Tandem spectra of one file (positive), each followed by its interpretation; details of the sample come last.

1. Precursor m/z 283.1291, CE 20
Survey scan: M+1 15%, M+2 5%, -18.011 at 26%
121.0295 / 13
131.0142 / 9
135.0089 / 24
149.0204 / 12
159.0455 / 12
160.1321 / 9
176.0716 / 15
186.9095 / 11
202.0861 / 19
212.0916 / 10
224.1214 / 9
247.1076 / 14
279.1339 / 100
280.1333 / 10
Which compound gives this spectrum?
Reads as metal adduct ion. Confidence 0.54. RT = 17.5 min

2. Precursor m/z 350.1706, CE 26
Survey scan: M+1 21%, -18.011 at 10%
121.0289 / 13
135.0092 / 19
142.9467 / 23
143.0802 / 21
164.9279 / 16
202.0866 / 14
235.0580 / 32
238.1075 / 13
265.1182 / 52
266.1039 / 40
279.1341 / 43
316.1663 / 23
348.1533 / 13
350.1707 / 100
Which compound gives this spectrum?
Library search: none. No formula scored well. Small ions: 143.0802 C6H11N2O2+. RT = 17.5 min

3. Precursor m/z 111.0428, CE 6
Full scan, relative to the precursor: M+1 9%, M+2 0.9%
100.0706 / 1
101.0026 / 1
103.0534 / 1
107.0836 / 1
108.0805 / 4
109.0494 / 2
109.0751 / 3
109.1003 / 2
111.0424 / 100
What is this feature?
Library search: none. No formula scored well. RT = 17.5 min

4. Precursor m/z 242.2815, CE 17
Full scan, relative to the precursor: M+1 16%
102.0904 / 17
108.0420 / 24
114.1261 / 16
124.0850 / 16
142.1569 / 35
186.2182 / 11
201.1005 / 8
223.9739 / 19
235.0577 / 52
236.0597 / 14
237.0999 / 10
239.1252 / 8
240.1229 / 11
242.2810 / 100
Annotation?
Tentative composition C16H36N+. This scan alone may not settle the call. Some main peaks are unassigned, so the spectrum may be mixed. RT = 17.5 min

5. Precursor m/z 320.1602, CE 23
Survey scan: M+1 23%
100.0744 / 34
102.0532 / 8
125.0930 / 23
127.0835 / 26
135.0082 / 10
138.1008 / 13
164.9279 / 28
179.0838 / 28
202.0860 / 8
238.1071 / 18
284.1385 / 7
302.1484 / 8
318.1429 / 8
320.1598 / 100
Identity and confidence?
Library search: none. No formula scored well. Precursor loses H2O to 302.1484, 2 H2O to 284.1385. Small ions: 138.1008 C7H12N3+, 102.0532 C4H8NO2+. RT = 17.5 min

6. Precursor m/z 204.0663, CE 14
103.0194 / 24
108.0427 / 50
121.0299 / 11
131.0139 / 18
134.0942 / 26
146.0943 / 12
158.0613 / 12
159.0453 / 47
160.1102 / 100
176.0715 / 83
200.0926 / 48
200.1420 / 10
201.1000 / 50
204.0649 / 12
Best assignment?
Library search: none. No formula scored well. Precursor loses CO to 176.0715, CH3NO to 159.0453, CH2O2 to 158.0613. RT = 17.5 min

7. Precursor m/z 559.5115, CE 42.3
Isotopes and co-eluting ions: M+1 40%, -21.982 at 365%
142.9461 / 8
143.0802 / 5 = C6H11N2O2+
164.9277 / 12
235.0585 / 4
266.1028 / 5
281.2924 / 9 = C18H37N2+
282.2762 / 92 = C18H36NO+
283.2796 / 26
309.3231 / 11 = C20H41N2+
310.3076 / 100 = C20H40NO+
311.3092 / 27
559.5107 / 5 = C34H68N2NaO2+ (precursor)
Annotation?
Likely formula C34H68N2O2 ([M+Na]+, ion C34H68N2NaO2+). Another ion of the same compound would help confirm this. Confidence 0.89. RT = 17.5 min

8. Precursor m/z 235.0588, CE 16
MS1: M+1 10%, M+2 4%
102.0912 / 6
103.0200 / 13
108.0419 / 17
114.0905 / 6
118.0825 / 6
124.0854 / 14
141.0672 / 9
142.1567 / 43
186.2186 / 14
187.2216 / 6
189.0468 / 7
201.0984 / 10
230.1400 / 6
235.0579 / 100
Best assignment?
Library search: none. No formula scored well. Small ions: 124.0854 C6H10N3+, 102.0912 C5H12NO+. RT = 17.6 min

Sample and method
Source: Homo sapiens
Instrument: Agilent 6550 QTOF
Material: follicular fluid
Method: HILIC positive mode
Run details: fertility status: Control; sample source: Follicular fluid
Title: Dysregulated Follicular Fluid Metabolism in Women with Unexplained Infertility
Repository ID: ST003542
